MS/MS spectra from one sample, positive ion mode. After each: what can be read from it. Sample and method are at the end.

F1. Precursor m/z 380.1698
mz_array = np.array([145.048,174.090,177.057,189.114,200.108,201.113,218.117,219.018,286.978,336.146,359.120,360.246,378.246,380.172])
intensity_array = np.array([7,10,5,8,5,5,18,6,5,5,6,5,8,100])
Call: Losses from the precursor: C6H10O5 to 218.117, C6H12O6 to 200.108. Tentative composition C19H26NO7+. A better scan would help confirm this. Retention time: 98 s.

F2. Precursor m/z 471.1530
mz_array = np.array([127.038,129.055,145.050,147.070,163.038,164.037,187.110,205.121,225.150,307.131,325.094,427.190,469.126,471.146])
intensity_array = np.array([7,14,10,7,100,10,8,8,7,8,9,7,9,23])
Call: Likely formula C21H26O12 ([M+H]+, ion C21H27O12+). A better scan would help confirm this. Retention time: 98 s.
Candidates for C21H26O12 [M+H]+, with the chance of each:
- CC1OC(OCC2OC(Oc3ccc4ccc(=O)oc4c3)C(O)C(O)C2O)C(O)C(O)C1O: 11%
- something else: 89%

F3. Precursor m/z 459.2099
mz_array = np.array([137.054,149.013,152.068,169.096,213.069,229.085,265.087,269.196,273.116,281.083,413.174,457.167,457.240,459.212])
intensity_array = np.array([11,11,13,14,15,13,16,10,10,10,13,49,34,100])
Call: No formula scored well. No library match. Retention time: 115 s.

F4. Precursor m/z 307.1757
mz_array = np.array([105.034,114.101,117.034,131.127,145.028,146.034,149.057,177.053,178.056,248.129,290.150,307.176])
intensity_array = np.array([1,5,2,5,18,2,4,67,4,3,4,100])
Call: Assigned ions: 290.150 C15H20N3O3+, 177.053 C10H9O3+, 145.028 C9H5O2+, 114.101 C5H12N3+. [M+H]+ of C15H22N4O3, probably Feruloyl agmatine, COc1cc(C=CC(=O)NCCCCNC(=N)N)ccc1O. Class: Cinnamic acids and derivatives. Retention time: 93 s.
Candidates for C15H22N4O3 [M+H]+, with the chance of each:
- Feruloyl agmatine, COc1cc(C=CC(=O)NCCCCNC(=N)N)ccc1O: 77%
- something else: 23%

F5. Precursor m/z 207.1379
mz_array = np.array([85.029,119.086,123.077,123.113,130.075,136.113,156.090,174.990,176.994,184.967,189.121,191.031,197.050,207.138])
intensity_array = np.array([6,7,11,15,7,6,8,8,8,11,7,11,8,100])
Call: Main product ions: 119.086 C9H11+, 85.029 C4H5O2+. Tentative composition C13H19O2+. Retention time: 109 s.

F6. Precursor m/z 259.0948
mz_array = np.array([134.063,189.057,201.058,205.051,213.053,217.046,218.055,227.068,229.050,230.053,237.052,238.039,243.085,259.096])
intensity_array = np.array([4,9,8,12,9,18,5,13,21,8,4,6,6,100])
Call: Losses from the precursor: CH4O to 227.068, C2H6O to 213.053. Fragment formulas: 229.050 C13H9O4+, 227.068 C14H11O3+. Tentative composition C15H15O4+. Retention time: 98 s.

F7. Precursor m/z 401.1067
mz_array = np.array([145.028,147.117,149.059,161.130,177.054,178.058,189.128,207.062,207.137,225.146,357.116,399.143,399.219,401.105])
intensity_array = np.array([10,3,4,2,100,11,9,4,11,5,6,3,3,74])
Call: Fragments: 207.137 C13H19O2+, 189.128 C13H17O+, 177.054 C10H9O3+, 145.028 C9H5O2+. Likely formula C17H20O11 ([M+H]+, ion C17H21O11+). Retention time: 109 s.

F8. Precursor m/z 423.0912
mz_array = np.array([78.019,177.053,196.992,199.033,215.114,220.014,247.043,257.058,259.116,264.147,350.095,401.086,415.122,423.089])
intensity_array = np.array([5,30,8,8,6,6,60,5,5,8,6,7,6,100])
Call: Ion formula C17H20NaO11+; adduct and structure open. A better scan would help confirm this. Retention time: 105 s.
Candidates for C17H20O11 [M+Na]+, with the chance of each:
- COc1cc(C=CC(=O)OC(C(=O)O)C(O)C(OC)C(O)C(=O)O)ccc1O: 15%
- something else: 85%

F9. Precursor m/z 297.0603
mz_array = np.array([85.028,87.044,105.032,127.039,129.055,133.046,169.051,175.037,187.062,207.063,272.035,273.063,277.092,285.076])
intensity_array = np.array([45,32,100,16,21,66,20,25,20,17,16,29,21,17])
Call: Tentative composition C13H13O8+. A better scan would help confirm this. Much of the strong signal is not assigned to this ion. Retention time: 98 s.

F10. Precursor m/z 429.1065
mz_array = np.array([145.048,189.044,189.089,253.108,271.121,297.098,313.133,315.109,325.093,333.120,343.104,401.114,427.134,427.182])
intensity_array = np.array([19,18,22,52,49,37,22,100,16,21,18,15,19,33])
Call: Losses from the precursor: CO to 401.114, C3H2O3 to 343.104. Ranked ion formulas (unconfirmed): C16H21N4O8S+ (score 0.09, explains 82%). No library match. Retention time: 113 s.

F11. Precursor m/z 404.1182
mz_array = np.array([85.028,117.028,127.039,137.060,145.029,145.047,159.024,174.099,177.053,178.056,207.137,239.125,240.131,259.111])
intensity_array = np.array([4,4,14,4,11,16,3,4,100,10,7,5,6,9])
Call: Tentatively O-Feruloylgalactaric acid, COc1cc(C=CC(=O)OC(C(=O)O)C(O)C(O)C(O)C(=O)O)ccc1O (C16H18O11, [M+NH4]+). This ion alone may not settle the call. Retention time: 95 s.

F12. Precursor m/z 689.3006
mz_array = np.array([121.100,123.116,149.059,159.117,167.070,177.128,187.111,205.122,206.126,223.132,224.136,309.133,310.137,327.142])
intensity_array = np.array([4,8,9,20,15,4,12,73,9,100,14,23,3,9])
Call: Tentative composition C32H49O16+. Retention time: 111 s.

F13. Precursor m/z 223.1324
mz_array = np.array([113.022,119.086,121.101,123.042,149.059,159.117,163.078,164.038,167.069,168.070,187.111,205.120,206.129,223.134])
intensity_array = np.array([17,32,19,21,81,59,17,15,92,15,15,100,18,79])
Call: Losses from the precursor: 2 H2O to 187.111, C4H8 to 167.069, CH2O2 + H2O to 159.117. Fragment formulas: 167.069 C9H11O3+, 159.117 C12H15+, 149.059 C9H9O2+. Ion formula C13H19O3+; adduct and structure open. Retention time: 112 s.
Candidates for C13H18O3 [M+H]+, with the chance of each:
- Heteroplexisolide E, CC(=O)CCC=C1CC(C=C(C)C)OC1=O: 8%
- CC(=O)C=CC1=CC(=O)CC(C)(C)C1(C)O: 4%
- something else: 88%

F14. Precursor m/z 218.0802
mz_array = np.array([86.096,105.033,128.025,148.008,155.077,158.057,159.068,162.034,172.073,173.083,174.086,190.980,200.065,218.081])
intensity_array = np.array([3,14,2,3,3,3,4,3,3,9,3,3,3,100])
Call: Losses from the precursor: CH2O2 to 172.073. Tentative composition C12H12NO3+. Retention time: 93 s.

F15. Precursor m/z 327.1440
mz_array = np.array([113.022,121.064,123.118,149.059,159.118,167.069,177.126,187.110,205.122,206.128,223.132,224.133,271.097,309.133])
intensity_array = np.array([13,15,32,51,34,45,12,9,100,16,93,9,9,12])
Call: Losses from the precursor: H2O to 309.133. Main product ions: 223.132 C13H19O3+, 205.122 C13H17O2+. Tentative composition C16H23O7+. Retention time: 112 s.

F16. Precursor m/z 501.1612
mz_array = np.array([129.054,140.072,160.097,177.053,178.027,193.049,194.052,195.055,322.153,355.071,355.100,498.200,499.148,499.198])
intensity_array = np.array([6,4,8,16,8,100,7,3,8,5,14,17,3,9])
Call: Losses from the precursor: C6H10O4 to 355.100, C12H20O10 to 177.053. Main product ions: 355.100 C16H19O9+, 193.049 C10H9O4+, 177.053 C10H9O3+. Likely formula C22H28O13 ([M+H]+, ion C22H29O13+). Retention time: 101 s.
Candidates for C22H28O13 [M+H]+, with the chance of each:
- COc1cc2ccc(=O)oc2cc1OC1OC(COC2OC(C)C(O)C(O)C2O)C(O)C(O)C1O: 4%
- Cc1cc(=O)c2c(O)cc(OC3OC(C)C(OC4OC(CO)C(O)C(O)C4O)C(O)C3O)cc2o1: 3%
- COc1cc(OC2OC(COC3OC(C)C(O)C(O)C3O)C(O)C(O)C2O)c2oc(=O)ccc2c1: 3%
- something else: 90%

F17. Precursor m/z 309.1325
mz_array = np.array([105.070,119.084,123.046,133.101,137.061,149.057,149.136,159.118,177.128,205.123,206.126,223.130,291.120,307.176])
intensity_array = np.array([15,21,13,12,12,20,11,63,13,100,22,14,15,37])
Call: Losses from the precursor: H2O to 291.120, C6H8O6 to 133.101. Tentative composition C16H21O6+. A better scan would help confirm this. Retention time: 111 s.

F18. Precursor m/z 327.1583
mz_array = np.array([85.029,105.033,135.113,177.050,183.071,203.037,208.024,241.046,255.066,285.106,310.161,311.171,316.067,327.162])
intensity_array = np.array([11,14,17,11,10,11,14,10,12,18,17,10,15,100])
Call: Ion formula C20H23O4+; adduct and structure open. A better scan would help confirm this. Retention time: 108 s.

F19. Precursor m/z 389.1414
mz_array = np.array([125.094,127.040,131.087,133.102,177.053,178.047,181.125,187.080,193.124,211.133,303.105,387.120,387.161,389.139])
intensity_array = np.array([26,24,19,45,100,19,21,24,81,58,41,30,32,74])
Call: Likely formula C15H26O10 ([M+Na]+, ion C15H26NaO10+). A better scan would help confirm this. Retention time: 105 s.

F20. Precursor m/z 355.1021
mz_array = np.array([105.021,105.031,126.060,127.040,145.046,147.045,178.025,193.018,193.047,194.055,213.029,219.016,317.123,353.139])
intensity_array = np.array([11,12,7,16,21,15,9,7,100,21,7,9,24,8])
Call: Losses from the precursor: C6H10O5 to 193.047. Ion formula C16H19O9+; adduct and structure open. Much of the strong signal is not assigned to this ion. Retention time: 97 s.

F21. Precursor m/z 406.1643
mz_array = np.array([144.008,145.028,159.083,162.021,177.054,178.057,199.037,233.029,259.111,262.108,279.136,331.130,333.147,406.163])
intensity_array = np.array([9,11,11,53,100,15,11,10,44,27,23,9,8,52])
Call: Tentative composition C24H24NO5+. A better scan would help confirm this. Retention time: 99 s.

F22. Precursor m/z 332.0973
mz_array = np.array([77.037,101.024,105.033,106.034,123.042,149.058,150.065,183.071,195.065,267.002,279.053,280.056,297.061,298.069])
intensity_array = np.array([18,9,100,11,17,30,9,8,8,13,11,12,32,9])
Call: Losses from the precursor: H2O + NH3 to 297.061. Likely formula C13H14O9 ([M+NH4]+, ion C13H18NO9+). A better scan would help confirm this. Retention time: 97 s.
Candidates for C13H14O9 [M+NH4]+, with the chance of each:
- 2-benzoyloxy-3,4,5-trihydroxyhexanedioic acid, O=C(OC(C(=O)O)C(O)C(O)C(O)C(=O)O)c1ccccc1: 45%
- O=C(OC(C(O)C(=O)O)C(O)C(O)C(=O)O)c1ccccc1 (in silico): 4%
- something else: 51%

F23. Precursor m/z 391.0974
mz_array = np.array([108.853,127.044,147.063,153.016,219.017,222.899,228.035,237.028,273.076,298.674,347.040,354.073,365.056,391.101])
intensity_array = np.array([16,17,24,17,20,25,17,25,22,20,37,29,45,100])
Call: Tentative composition C17H20NaO9+. This ion alone may not settle the call. Much of the strong signal is not assigned to this ion. Retention time: 116 s.

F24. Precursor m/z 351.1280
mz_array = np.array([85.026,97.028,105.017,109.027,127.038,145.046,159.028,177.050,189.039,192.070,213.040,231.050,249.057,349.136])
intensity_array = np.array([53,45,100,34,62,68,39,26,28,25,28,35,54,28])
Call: Fragments: 231.050 C9H11O7+, 189.039 C7H9O6+, 159.028 C6H7O5+, 127.038 C6H7O3+, 105.017 C3H5O4+, 97.028 C5H5O2+. Tentative composition C14H23O10+. Much of the strong signal is not assigned to this ion. Retention time: 88 s.

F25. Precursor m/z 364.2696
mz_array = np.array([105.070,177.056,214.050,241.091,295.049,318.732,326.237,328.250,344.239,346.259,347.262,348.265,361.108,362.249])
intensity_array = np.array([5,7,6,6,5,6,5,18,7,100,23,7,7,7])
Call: Losses from the precursor: H2O to 346.259, 2 H2O to 328.250. Likely formula C18H37NO6 ([M+H]+, ion C18H38NO6+). A better scan would help confirm this. Retention time: 99 s.
Candidates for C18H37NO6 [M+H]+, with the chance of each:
- OCCCC(O)CCCCCCCCC(O)C1NC(CO)C(O)C1O: 10%
- OCCCC(O)C(O)CCCCCCCCC1NC(CO)C(O)C1O: 4%
- OCCCCC(O)CCCCCCCC(O)C1NC(CO)C(O)C1O (in silico): 4%
- something else: 82%

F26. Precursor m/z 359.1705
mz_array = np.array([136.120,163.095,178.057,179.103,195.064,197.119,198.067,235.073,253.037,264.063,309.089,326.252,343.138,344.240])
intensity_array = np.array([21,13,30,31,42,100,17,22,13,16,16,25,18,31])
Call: Losses from the precursor: C6H10O5 to 197.119. No formula scored well. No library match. Retention time: 102 s.

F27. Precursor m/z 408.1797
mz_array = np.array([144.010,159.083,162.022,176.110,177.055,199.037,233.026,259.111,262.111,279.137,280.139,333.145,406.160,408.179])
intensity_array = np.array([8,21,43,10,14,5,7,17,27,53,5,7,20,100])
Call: Losses from the precursor: C2H5NO2 to 333.145, C5H7NO3 to 279.137. Main product ions: 279.137 C11H23N2O4S+, 262.111 C11H20NO4S+, 162.022 C5H8NO3S+, 159.083 C8H15OS+. Tentatively CCCC(CCO)SCC(NC(=O)CCC(N)C(=O)O)C(=O)NCC(=O)O or a related isomer (C16H29N3O7S, [M+H]+). Class: Carboxylic acids and derivatives. Retention time: 102 s.
Candidates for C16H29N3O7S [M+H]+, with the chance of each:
- CCCC(CCO)SCC(NC(=O)CCC(N)C(=O)O)C(=O)NCC(=O)O: 23%
- something else: 77%

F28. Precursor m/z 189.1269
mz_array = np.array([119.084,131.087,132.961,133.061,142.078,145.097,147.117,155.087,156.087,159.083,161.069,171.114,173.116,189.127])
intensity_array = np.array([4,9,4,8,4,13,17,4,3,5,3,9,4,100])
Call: Losses from the precursor: C2H2O to 147.117. Fragment formulas: 155.087 C12H11+, 147.117 C11H15+, 119.084 C9H11+. Likely formula C13H16O ([M+H]+, ion C13H17O+). Retention time: 109 s.

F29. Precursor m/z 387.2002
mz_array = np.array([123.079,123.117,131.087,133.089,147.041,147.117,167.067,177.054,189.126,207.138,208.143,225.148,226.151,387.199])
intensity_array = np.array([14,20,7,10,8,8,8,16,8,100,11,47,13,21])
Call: Losses from the precursor: C6H10O5 to 225.148, C6H12O6 to 207.138. Fragments: 225.148 C13H21O3+, 207.138 C13H19O2+, 177.054 C10H9O3+, 147.117 C11H15+, 123.117 C9H15+, 123.079 C8H11O+. Tentative composition C19H31O8+. Retention time: 109 s.
Candidates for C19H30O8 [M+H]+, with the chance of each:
- Macarangioside D, CC(C=CC1C(CO)=CC(=O)CC1(C)C)OC1OC(CO)C(O)C(O)C1O: 14%
- CC(=O)C=CC12OC1(C)CC(OC1OC(CO)C(O)C(O)C1O)CC2(C)C: 5%
- CC(=O)C=C(O)C1=C(C)CC(OC2OC(CO)C(O)C(O)C2O)CC1(C)C: 4%
- something else: 77%

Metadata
Organism: Citrus sinensis
Mass spectrometer: maXis 4G
Preparation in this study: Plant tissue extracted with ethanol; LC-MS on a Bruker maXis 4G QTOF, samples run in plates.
This injection: health: Non-Survivor; hlb disease rating: 3; material: Leaf; strain: Ruby Red; genotype: rootstock: 897 (Cleo x Flying Dragon Trifoliate)
Data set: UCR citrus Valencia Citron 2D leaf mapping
